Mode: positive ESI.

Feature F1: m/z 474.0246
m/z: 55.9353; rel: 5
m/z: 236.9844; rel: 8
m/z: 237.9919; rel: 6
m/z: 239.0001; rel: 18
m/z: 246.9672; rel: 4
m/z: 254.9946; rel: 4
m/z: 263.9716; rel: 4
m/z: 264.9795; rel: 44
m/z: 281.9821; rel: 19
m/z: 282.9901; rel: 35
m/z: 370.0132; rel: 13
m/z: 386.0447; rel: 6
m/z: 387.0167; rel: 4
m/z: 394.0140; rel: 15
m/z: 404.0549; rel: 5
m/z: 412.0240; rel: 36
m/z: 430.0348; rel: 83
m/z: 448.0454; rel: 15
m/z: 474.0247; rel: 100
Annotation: Probably not a sample metabolite as such: iron adduct ion, FeC17H21NO9Cl+. Confidence 0.56. RT = 116 s

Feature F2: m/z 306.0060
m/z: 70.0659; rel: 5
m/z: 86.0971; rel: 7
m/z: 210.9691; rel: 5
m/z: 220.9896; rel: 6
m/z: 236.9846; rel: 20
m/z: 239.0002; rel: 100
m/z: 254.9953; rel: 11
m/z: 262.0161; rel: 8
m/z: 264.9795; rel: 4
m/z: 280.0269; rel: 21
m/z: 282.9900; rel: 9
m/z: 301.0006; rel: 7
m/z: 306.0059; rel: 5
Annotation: Probably not a sample metabolite as such: iron adduct ion, FeC12H12NO5+. Confidence 0.81. RT = 117 s

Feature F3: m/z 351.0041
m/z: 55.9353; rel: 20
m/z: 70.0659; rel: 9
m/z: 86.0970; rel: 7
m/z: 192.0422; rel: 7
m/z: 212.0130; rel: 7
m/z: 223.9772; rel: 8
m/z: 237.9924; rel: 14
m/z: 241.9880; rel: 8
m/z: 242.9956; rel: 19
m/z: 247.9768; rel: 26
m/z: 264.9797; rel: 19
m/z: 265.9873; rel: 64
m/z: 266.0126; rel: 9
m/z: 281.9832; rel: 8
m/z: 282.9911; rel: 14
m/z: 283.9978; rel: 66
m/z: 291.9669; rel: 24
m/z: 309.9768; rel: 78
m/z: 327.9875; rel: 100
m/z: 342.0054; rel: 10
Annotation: Probably not a sample metabolite as such: iron adduct ion, FeC13H13NO7+. Confidence 0.85. RT = 118 s

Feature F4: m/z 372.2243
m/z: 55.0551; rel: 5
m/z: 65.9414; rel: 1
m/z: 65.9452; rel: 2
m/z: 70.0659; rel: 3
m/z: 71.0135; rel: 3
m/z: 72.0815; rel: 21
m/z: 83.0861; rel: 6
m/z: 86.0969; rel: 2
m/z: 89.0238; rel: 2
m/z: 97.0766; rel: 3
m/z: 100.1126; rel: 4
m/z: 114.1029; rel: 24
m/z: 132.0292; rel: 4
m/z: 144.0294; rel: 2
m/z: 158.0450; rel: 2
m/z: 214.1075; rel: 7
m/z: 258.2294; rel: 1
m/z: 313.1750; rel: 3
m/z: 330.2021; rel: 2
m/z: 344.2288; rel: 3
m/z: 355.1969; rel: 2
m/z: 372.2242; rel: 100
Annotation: Fragments with one fitting formula: 158.0450 C6H8NO4+, 144.0294 C5H6NO4+, 114.1029 C5H12N3+, 100.1126 C6H14N+, 97.0766 C5H9N2+, 89.0238 C3H5O3+, 86.0969 C5H12N+, 83.0861 C6H11+. RT = 120 s

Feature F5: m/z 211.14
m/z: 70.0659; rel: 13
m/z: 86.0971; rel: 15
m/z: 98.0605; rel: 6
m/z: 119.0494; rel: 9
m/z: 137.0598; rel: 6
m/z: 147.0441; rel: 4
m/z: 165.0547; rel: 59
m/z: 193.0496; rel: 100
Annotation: Unknown. RT = 121 s

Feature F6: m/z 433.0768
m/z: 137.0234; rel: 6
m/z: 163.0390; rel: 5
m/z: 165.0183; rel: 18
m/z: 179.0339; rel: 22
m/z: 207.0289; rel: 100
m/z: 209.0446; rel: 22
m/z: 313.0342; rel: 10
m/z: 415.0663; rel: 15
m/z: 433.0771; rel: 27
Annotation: Fragments with one fitting formula: 165.0183 C8H5O4+, 137.0234 C7H5O3+. RT = 121 s

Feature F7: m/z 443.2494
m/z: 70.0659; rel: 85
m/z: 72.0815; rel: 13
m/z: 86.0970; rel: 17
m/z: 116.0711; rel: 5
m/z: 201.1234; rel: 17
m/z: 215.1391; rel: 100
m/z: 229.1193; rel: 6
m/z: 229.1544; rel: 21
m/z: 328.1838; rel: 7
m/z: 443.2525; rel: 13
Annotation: Fragments with one fitting formula: 116.0711 C5H10NO2+, 86.0970 C5H12N+. RT = 124 s

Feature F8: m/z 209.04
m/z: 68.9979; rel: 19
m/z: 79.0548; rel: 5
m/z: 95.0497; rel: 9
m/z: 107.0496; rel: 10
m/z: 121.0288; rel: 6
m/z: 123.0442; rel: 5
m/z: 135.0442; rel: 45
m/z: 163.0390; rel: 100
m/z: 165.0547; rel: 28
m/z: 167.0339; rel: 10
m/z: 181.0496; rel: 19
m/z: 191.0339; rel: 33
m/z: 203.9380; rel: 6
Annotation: Fragments with one fitting formula: 107.0496 C7H7O+, 95.0497 C6H7O+. RT = 126 s

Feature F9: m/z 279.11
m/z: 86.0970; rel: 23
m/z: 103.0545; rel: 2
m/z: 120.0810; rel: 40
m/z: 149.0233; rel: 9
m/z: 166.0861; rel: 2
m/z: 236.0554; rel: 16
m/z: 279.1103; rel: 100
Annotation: Fragments with one fitting formula: 120.0810 C8H10N+, 86.0970 C5H12N+. RT = 131 s

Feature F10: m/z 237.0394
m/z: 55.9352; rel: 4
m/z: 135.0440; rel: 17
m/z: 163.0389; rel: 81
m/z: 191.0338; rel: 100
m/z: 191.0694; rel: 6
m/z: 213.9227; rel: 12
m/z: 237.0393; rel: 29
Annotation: No annotation. RT = 134 s

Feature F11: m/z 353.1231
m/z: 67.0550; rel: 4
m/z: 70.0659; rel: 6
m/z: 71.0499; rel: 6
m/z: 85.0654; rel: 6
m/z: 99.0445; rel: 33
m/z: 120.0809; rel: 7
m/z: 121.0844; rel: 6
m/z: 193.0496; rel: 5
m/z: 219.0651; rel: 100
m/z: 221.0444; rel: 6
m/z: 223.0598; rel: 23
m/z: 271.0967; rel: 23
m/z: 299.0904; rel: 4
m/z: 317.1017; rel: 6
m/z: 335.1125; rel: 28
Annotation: Fragments with one fitting formula: 120.0809 C8H10N+, 99.0445 C5H7O2+, 85.0654 C5H9O+. RT = 137 s

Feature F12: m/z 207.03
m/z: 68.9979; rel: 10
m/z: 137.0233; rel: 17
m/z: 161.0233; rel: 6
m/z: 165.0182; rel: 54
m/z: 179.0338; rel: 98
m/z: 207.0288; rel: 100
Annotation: Likely metal adduct ion. Confidence 0.60. RT = 140 s

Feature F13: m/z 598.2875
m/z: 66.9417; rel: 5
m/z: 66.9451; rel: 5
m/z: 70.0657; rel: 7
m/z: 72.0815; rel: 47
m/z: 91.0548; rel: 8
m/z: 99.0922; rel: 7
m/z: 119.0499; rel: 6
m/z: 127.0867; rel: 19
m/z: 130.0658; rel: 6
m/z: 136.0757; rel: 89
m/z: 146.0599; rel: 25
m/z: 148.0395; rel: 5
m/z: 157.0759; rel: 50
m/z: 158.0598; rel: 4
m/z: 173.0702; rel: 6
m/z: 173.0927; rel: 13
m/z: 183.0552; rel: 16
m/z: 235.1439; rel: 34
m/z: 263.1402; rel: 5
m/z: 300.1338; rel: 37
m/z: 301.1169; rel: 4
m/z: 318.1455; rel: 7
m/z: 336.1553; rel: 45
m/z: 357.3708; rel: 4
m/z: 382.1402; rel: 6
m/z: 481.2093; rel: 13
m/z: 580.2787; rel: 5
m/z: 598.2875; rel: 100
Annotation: Fragments with one fitting formula: 173.0927 C7H13N2O3+, 146.0599 C9H8NO+, 136.0757 C8H10NO+, 130.0658 C9H8N+, 127.0867 C6H11N2O+, 99.0922 C5H11N2+, 91.0548 C7H7+, 70.0657 C4H8N+. RT = 143 s

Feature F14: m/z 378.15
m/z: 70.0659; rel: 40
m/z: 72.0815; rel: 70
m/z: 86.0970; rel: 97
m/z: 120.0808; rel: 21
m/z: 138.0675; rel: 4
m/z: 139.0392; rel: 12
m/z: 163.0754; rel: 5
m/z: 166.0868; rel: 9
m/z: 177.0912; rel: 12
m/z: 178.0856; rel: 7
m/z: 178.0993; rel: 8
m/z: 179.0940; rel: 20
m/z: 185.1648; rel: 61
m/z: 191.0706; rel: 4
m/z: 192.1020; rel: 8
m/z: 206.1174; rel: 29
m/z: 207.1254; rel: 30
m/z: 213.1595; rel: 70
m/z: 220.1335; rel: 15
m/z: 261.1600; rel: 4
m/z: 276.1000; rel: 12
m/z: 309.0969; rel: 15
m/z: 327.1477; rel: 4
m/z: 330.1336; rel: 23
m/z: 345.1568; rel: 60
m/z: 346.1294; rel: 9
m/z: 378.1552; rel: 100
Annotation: Fragments with one fitting formula: 166.0868 C9H12NO2+, 139.0392 C7H7O3+, 120.0808 C8H10N+, 86.0970 C5H12N+. RT = 144 s

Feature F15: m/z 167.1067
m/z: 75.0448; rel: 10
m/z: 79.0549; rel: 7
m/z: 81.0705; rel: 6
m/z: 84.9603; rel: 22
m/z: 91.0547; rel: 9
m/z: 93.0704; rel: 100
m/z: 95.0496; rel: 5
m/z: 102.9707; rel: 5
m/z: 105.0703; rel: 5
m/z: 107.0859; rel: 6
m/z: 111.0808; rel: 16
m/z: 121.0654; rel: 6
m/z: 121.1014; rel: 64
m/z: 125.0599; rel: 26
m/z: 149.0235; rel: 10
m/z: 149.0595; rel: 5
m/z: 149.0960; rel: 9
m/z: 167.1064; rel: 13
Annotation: Fragments with one fitting formula: 149.0960 C10H13O+, 125.0599 C7H9O2+, 121.1014 C9H13+, 121.0654 C8H9O+, 111.0808 C7H11O+, 107.0859 C8H11+, 93.0704 C7H9+, 91.0547 C7H7+. RT = 145 s

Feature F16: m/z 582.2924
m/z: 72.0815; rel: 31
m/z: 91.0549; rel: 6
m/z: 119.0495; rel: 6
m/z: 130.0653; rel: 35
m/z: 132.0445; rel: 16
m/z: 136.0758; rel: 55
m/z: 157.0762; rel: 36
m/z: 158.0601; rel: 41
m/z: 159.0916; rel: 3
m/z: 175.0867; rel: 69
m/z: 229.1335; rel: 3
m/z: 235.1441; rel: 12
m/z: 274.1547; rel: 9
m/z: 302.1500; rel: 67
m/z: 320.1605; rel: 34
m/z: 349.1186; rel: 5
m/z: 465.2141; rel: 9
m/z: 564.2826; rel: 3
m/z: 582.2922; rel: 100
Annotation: Fragments with one fitting formula: 158.0601 C10H8NO+, 157.0762 C10H9N2+, 136.0758 C8H10NO+, 130.0653 C9H8N+, 91.0549 C7H7+. RT = 152 s

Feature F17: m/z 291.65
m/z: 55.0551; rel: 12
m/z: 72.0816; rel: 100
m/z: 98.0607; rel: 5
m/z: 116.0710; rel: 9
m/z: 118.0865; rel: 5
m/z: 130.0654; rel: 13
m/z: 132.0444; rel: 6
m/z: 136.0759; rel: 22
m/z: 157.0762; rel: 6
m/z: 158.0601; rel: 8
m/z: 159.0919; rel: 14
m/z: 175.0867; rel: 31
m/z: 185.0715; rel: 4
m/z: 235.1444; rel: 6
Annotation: Not annotated. RT = 153 s

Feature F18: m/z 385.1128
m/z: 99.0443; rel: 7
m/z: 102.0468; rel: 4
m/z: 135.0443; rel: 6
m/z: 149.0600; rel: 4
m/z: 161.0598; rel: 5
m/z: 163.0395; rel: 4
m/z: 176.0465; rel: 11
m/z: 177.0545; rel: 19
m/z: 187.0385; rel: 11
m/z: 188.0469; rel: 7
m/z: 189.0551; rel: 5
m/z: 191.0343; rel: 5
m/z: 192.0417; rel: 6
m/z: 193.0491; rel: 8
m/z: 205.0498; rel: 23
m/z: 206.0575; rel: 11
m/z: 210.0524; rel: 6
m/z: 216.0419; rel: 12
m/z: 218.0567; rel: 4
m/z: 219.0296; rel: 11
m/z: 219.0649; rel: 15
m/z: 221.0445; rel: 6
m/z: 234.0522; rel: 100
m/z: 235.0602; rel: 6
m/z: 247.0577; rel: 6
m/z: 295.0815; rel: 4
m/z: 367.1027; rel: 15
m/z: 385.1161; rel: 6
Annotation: Fragments with one fitting formula: 99.0443 C5H7O2+. RT = 155 s

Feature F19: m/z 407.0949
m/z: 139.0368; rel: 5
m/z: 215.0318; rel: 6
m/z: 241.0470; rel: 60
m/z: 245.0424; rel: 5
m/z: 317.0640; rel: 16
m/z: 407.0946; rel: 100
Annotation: No confident match or formula. RT = 155 s

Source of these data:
Organism or sample type: Penicillium brevicompactum
Acquired on: Q Exactive Plus
Preparation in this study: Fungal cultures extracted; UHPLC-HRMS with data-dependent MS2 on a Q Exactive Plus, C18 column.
Method: UHPLC-HRMS ddMS2 C18 Q Exactive Plus
Project: environmental fungi dataset 01
